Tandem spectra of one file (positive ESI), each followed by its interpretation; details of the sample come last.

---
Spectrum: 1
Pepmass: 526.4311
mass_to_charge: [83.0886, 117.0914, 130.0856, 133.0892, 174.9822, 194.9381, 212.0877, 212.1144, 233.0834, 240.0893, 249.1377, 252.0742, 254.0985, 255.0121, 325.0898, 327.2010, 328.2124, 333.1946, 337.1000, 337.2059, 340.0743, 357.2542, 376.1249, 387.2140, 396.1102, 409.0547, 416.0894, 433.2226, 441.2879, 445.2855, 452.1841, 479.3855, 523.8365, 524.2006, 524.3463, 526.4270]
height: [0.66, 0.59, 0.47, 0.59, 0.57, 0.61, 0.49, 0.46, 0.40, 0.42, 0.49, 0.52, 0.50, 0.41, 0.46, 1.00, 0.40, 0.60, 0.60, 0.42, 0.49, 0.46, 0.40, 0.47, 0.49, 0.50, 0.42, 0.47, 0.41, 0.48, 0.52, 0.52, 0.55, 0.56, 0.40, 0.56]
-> Best ion formula, uncertain: C27H60NO8+. A better scan would help confirm this. Much of the strong signal is not assigned to this ion. RT 7.0 min.

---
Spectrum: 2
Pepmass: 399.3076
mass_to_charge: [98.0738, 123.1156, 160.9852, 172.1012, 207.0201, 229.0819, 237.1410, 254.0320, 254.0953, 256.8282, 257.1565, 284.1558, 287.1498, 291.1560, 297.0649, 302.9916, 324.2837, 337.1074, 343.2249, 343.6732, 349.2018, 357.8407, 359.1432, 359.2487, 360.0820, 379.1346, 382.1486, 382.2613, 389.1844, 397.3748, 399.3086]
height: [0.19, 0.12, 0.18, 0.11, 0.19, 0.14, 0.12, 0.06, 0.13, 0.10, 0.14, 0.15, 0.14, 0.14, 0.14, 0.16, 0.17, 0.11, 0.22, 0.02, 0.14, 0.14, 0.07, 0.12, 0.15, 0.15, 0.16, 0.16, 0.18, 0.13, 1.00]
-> Ion formula C21H44NaO5+; adduct and structure open. Another ion of the same compound would help confirm this. Much of the strong signal is not assigned to this ion. RT 7.1 min.

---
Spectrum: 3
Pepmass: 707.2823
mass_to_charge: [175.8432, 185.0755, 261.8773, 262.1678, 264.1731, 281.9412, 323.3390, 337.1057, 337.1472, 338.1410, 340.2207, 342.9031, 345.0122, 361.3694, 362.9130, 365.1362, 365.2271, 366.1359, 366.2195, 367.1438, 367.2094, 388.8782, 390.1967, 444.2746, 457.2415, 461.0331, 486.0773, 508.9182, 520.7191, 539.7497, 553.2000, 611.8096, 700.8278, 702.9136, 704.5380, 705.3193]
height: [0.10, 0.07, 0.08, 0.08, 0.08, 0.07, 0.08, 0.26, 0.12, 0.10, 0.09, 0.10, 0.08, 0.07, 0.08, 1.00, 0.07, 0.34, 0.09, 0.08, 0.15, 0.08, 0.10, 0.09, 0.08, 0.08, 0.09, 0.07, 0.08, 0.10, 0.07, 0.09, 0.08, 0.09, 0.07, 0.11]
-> [2M+Na]+ of C20H22O5; a weak lead is Di(propylene glycol) dibenzoate, CC(COCC(C)OC(=O)c1ccccc1)OC(=O)c1ccccc1 or something close to it. Another ion of the same compound would help confirm this. Estimated probability 0.59. RT 7.1 min.

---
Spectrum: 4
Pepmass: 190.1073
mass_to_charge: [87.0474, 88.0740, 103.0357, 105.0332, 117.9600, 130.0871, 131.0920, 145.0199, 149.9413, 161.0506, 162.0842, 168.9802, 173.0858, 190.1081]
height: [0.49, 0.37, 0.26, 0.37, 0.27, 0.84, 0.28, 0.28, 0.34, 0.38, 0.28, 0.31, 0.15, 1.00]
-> Best ion formula, uncertain: C8H16NO4+. RT 7.1 min.

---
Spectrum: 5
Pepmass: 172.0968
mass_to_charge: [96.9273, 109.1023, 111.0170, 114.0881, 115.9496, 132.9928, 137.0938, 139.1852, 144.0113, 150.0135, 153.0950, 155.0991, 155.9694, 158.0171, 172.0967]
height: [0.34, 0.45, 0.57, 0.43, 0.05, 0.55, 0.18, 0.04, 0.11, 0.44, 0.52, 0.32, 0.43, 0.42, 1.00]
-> Best ion formula, uncertain: C8H14NO3+. A better scan would help confirm this. Much of the strong signal is not assigned to this ion. RT 7.1 min.

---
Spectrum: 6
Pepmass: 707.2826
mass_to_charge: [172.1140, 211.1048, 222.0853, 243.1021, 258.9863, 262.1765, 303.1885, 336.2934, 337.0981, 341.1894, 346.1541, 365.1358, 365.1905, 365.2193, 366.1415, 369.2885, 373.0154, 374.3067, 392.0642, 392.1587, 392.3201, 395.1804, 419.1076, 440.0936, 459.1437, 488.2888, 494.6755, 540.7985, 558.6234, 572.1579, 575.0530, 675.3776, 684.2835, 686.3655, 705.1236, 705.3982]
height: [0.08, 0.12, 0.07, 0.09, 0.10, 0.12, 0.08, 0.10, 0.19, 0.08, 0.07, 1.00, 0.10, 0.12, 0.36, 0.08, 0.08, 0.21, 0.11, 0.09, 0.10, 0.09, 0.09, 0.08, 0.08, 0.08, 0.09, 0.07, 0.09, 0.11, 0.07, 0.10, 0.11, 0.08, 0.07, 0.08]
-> [2M+Na]+ of C20H22O5; a weak lead is Di(propylene glycol) dibenzoate, CC(COCC(C)OC(=O)c1ccccc1)OC(=O)c1ccccc1 or something close to it. Another ion of the same compound would help confirm this. Estimated probability 0.62. RT 7.1 min.
Peaks: m/z 419.1076 C22H20NaO7+ | m/z 365.2193 C17H33O8+ | m/z 243.1021 C15H15O3+

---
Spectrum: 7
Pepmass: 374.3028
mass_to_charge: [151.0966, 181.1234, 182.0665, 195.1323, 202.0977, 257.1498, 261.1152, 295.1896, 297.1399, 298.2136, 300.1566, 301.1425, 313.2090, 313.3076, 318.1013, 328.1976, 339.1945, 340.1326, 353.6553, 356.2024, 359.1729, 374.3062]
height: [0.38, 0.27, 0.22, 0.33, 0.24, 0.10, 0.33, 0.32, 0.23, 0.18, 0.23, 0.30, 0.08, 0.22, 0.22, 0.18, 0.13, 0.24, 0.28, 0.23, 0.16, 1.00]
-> Best ion formula, uncertain: C22H41NNaO2+. Another ion of the same compound would help confirm this. Much of the strong signal is not assigned to this ion. RT 7.1 min.

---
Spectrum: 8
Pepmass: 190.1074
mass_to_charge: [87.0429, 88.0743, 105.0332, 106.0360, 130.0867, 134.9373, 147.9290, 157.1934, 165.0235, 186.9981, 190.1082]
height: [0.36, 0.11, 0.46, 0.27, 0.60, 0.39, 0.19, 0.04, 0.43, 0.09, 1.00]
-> Best ion formula, uncertain: C8H16NO4+. Estimated probability 0.65. RT 7.1 min.
Peaks: m/z 190.1082 precursor | m/z 130.0867 C6H12NO2+ loss of C2H4O2 | m/z 105.0332 C7H5O+ loss of CH11NO3 | m/z 88.0743 C4H10NO+ | m/z 87.0429 C4H7O2+

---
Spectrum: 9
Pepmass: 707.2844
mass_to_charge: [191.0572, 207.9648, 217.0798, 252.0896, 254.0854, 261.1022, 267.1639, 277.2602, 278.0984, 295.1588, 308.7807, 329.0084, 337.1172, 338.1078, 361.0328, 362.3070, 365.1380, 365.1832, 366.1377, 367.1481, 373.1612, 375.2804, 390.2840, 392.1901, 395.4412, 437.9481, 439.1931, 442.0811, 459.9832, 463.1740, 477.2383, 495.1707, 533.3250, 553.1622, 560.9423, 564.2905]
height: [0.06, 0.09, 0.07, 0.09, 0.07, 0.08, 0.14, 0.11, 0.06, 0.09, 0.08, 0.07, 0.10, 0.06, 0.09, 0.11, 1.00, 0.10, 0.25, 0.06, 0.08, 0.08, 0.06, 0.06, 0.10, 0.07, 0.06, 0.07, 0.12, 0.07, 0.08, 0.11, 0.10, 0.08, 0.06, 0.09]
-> [2M+Na]+ of C20H22O5; a weak lead is Di(propylene glycol) dibenzoate, CC(COCC(C)OC(=O)c1ccccc1)OC(=O)c1ccccc1 or something close to it. Another ion of the same compound would help confirm this. Estimated probability 0.63. RT 7.2 min.
Peaks: m/z 365.1832 C16H29O9+ | m/z 337.1172 C22H18NaO2+

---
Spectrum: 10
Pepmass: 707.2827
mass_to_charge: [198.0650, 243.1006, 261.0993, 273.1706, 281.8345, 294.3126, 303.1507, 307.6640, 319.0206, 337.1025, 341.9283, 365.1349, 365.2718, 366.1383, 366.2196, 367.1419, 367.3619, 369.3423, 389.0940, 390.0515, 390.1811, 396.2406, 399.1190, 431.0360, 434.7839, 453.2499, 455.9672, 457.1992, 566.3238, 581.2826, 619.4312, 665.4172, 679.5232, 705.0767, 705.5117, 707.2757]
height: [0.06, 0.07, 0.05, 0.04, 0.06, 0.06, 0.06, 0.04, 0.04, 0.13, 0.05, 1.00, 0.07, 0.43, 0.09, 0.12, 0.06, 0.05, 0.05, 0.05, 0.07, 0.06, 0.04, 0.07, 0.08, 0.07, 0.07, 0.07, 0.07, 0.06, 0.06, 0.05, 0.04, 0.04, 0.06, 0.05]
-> [2M+Na]+ of C20H22O5; a weak lead is Di(propylene glycol) dibenzoate, CC(COCC(C)OC(=O)c1ccccc1)OC(=O)c1ccccc1 or something close to it. Another ion of the same compound would help confirm this. Estimated probability 0.69. RT 7.2 min.
Peaks: m/z 707.2757 precursor | m/z 399.1190 C23H20NaO5+ | m/z 273.1706 C14H25O5+ | m/z 261.0993 C11H17O7+

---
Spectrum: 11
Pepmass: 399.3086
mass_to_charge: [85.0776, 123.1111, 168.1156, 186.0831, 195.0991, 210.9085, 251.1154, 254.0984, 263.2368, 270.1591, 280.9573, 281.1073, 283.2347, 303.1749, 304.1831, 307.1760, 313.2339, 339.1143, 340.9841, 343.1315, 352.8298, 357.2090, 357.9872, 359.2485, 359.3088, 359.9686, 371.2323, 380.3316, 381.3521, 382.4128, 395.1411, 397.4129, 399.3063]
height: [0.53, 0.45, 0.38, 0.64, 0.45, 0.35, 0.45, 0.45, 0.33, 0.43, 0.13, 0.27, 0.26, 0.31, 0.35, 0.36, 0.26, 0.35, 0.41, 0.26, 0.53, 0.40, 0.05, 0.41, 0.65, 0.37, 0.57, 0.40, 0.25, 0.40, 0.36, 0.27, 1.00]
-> Best ion formula, uncertain: C21H44NaO5+. Another ion of the same compound would help confirm this. Much of the strong signal is not assigned to this ion. RT 7.2 min.

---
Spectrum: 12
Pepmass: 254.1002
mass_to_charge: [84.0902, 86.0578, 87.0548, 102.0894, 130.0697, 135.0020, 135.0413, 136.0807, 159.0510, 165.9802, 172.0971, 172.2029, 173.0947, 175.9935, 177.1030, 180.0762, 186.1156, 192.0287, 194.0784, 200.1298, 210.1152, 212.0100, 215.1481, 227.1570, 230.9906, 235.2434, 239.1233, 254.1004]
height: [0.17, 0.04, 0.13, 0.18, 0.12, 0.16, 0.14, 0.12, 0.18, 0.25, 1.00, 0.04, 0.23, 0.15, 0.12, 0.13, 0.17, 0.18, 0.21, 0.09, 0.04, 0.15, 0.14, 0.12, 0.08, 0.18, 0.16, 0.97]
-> Precursor loses C2H4O2 to 194.0784. Fragments with one fitting formula: 87.0548 C3H7N2O+. RT 7.2 min.

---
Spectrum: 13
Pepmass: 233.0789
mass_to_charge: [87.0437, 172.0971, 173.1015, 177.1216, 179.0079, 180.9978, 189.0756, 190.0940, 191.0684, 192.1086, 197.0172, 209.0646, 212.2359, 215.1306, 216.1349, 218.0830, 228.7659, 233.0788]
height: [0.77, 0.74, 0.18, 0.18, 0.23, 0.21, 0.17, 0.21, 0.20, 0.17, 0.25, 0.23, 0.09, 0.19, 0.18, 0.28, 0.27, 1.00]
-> Precursor loses C2H2O to 191.0684. Fragments with one fitting formula: 87.0437 C4H7O2+. RT 7.2 min.

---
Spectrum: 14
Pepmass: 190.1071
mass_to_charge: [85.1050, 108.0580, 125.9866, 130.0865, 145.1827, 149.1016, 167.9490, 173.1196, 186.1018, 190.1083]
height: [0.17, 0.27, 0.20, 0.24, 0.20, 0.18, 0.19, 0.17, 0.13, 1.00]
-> Best ion formula, uncertain: C8H16NO4+. A better scan would help confirm this. RT 7.3 min.

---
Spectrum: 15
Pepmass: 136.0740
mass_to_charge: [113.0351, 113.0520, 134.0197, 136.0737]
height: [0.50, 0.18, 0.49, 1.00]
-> Best ion formula, uncertain: C6H11NNaO+. A better scan would help confirm this. Much of the strong signal is not assigned to this ion. RT 7.3 min.

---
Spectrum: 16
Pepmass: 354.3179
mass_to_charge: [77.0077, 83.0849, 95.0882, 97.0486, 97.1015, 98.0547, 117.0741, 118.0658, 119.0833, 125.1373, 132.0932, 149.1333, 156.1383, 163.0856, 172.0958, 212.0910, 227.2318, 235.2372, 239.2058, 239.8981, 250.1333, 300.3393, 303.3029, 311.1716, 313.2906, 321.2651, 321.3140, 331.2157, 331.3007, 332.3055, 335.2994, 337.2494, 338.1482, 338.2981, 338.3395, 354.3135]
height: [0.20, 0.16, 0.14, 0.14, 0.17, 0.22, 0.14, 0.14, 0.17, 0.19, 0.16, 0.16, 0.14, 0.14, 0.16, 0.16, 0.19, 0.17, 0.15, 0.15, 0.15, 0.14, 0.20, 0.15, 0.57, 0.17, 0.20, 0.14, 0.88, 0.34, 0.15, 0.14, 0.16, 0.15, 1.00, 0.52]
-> Fragments with one fitting formula: 149.1333 C11H17+, 118.0658 C8H8N+, 97.1015 C7H13+, 83.0849 C6H11+. RT 7.4 min.

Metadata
Source: Homo sapiens
Instrument: maXis (Bruker Daltonics maXis series)
Preparation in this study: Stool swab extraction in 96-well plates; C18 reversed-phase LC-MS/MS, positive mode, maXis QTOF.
Material: human stool
Title: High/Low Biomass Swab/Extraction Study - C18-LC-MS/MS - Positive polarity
Keywords: HighBiomass, LowBiomass
MassIVE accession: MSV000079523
